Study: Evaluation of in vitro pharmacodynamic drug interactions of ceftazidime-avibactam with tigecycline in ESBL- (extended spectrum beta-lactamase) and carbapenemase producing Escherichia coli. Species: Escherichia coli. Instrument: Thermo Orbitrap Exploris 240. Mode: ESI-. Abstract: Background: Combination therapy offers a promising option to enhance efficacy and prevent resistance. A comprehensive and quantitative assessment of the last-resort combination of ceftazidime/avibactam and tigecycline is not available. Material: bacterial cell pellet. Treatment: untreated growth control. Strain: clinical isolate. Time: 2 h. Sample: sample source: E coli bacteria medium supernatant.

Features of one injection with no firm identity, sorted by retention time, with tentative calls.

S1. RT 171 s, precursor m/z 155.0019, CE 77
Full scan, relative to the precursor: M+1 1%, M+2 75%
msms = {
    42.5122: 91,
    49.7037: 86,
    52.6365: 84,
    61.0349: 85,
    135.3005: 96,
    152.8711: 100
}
Best ion formula, uncertain: C3H7O5S-. Another ion of the same compound would help confirm this. Some main peaks are unassigned, so the spectrum may be mixed.

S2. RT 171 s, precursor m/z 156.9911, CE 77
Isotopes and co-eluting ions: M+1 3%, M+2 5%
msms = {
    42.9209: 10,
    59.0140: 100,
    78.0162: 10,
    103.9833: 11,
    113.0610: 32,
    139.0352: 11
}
Losses from the precursor: H3PO4 to 59.0140.

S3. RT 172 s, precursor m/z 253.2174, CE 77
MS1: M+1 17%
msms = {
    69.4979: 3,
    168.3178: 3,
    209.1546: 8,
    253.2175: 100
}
Ion C16H29O2-, likely [M-H]- of C16H30O2; structure open. A better scan would help confirm this.
Fragment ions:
  253.2175 C16H29O2- (precursor)
  209.1546 C13H21O2- loss of C3H8

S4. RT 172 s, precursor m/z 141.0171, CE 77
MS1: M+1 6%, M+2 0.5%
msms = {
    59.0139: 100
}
Best ion formula, uncertain: C4H6NaO4-. Another ion of the same compound would help confirm this.
Fragment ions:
  59.0139 C2H3O2- loss of C2H3NaO2

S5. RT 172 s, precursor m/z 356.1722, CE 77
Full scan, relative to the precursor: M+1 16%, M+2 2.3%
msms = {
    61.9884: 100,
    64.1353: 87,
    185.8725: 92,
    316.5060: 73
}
Best ion formula, uncertain: C17H26NO7-. A better scan would help confirm this. Some main peaks are unassigned, so the spectrum may be mixed.

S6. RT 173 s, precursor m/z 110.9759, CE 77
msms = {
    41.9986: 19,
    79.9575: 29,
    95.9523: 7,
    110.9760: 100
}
Likely Methyl bisulfate, COS(=O)(=O)O (CH4O4S, [M-H]-). Class: Organic sulfuric acids and derivatives.
Possible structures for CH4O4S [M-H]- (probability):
  Methyl bisulfate, COS(=O)(=O)O, p=0.80
  other, p=0.20

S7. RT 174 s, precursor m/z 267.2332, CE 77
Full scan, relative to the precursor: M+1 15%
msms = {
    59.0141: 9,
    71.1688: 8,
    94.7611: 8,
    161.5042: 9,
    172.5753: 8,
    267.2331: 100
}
The ion is C17H31O2-. A better scan would help confirm this.

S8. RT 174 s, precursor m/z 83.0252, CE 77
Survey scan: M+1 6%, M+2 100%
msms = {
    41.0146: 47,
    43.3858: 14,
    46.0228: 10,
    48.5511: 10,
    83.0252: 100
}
The ion is C3H3N2O-.

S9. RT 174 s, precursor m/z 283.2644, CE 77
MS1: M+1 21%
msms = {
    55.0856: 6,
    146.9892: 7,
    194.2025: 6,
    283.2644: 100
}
Best ion formula, uncertain: C18H35O2-.

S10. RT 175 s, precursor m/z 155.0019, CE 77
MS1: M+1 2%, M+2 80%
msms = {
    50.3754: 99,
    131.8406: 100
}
Best ion formula, uncertain: C3H7O5S-. Another ion of the same compound would help confirm this. Some main peaks are unassigned, so the spectrum may be mixed.

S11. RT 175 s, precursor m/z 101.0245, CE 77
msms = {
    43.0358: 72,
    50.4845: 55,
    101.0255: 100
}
The ion is C4H5O3-. A better scan would help confirm this. The spectrum may be mixed.

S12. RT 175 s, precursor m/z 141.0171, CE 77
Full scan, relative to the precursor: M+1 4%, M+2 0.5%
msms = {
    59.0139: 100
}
Best ion formula, uncertain: C4H6NaO4-. Another ion of the same compound would help confirm this.
Fragment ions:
  59.0139 C2H3O2- loss of C2H3NaO2

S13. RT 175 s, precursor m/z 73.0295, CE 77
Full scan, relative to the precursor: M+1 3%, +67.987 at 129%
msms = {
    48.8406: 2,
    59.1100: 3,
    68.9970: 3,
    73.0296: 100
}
The ion is C3H5O2-. A better scan would help confirm this.

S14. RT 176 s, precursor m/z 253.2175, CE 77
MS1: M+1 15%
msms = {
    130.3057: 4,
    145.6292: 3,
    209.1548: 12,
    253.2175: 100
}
The ion is C16H29O2-. A better scan would help confirm this.
Fragment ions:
  253.2175 C16H29O2- (precursor)
  209.1548 C13H21O2- loss of C3H8

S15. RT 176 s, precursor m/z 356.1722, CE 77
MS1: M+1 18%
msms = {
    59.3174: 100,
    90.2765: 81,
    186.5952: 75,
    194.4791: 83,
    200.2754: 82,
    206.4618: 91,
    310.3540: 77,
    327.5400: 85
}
Best ion formula, uncertain: C17H26NO7-. A better scan would help confirm this. Some main peaks are unassigned, so the spectrum may be mixed.

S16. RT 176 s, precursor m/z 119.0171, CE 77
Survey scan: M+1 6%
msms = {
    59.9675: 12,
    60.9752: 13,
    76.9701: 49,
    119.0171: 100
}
Best ion formula, uncertain: C4H7O2S-. Class: Sulfonyls.
Fragment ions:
  119.0171 C4H7O2S- (precursor)
  76.9701 CHO2S- loss of C3H6
  60.9752 CHOS- loss of C3H6O

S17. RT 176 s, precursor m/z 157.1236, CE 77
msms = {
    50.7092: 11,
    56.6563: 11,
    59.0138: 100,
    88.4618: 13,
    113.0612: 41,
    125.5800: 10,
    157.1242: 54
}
Ion C9H17O2-, likely [M-H]- of C9H18O2; structure open. The spectrum may be mixed.
Fragment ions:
  157.1242 C9H17O2- (precursor)
  113.0612 C6H9O2- loss of C3H8
  59.0138 C2H3O2- loss of C7H14

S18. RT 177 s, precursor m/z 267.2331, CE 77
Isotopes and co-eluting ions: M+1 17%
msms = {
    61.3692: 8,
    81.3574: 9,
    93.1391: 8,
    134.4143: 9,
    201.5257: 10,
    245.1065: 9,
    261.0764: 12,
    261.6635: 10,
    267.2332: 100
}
Best ion formula, uncertain: C17H31O2-. A better scan would help confirm this.

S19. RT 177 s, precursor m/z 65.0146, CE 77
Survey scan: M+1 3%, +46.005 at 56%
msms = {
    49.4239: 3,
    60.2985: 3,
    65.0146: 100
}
The ion is C3HN2-. A better scan would help confirm this.
